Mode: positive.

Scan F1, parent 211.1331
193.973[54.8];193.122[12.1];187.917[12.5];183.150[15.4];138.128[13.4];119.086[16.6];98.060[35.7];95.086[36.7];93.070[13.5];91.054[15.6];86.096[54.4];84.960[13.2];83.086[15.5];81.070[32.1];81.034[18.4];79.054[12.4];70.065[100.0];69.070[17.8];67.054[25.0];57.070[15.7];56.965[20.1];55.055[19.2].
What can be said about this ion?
Neutral losses: H2O to 193.122. Fragments with one fitting formula: 138.128 C9H16N+, 119.086 C9H11+, 95.086 C7H11+, 93.070 C7H9+, 91.054 C7H7+, 86.096 C5H12N+, 83.086 C6H11+, 81.070 C6H9+, 81.034 C5H5O+, 79.054 C6H7+, 69.070 C5H9+, 67.054 C5H7+, 57.070 C4H9+, 55.055 C4H7+. Often a marker: 91.054 (benzyl or tropylium), 86.096 (leucine or isoleucine immonium); isomers are possible. No formula scored well. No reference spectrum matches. tR 7.4 min.

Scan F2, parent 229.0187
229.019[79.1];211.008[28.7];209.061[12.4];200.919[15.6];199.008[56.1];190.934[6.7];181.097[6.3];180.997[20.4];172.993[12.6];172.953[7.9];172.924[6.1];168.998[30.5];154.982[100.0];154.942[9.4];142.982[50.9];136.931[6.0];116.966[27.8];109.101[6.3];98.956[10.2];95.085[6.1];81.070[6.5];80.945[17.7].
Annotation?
Neutral losses: H2O to 211.008, CH2O to 199.008, C2H4O2 to 168.998. No formula scored well. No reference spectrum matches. tR 7.5 min.

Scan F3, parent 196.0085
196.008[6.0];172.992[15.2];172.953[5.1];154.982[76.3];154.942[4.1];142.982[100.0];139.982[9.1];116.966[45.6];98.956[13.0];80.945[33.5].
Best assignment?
Reads as inorganic or metal-containing ion. tR 7.5 min.

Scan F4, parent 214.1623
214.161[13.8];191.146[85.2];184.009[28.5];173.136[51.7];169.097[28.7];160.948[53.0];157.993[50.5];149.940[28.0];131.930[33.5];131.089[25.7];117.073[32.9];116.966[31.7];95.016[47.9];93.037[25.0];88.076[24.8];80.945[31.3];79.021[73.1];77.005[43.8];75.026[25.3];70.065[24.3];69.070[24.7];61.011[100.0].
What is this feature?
Tentative composition C12H24NS+. The call may need more than this one scan. Some main peaks are unassigned, so the spectrum may be mixed. tR 7.5 min.

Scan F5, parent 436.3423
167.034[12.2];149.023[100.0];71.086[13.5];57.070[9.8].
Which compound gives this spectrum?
C26H46NO4+; most likely C26H42O4 as [M+NH4]+. No structure assigned. Likely class: Benzene and substituted derivatives. tR 7.5 min.
Peaks:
  m/z 57.070 C4H9+
  m/z 71.086 C5H11+
  m/z 149.023 C8H5O3+
  m/z 167.034 C8H7O4+
Possible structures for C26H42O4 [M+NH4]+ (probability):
  Dinonyl phthalate, CCCCCCCCCOC(=O)c1ccccc1C(=O)OCCCCCCCCC 0.11
  Octyl decyl phthalate, CCCCCCCCCCOC(=O)c1ccccc1C(=O)OCCCCCCCC 0.05
  1-O-heptyl 2-O-undecyl benzene-1,2-dicarboxylate, CCCCCCCCCCCOC(=O)c1ccccc1C(=O)OCCCCCCC 0.04
  bis(2-ethylheptyl) benzene-1,2-dicarboxylate, CCCCCC(CC)COC(=O)c1ccccc1C(=O)OCC(CC)CCCCC 0.03
  other 0.77

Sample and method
Organism: Mus musculus
Instrument: Q Exactive
Preparation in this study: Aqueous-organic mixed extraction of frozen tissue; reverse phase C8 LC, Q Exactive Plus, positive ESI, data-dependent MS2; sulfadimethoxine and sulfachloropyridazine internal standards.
Sample: time: 89 days post infection; treatment: uninfected control; material: large intestine tissue; health: healthy; method: reverse phase C8, positive ESI, Q Exactive Plus, ddMS2; setting: 7.5 cm from anus
Dataset: Mice GIMap Large-Intestine Positive
Accession: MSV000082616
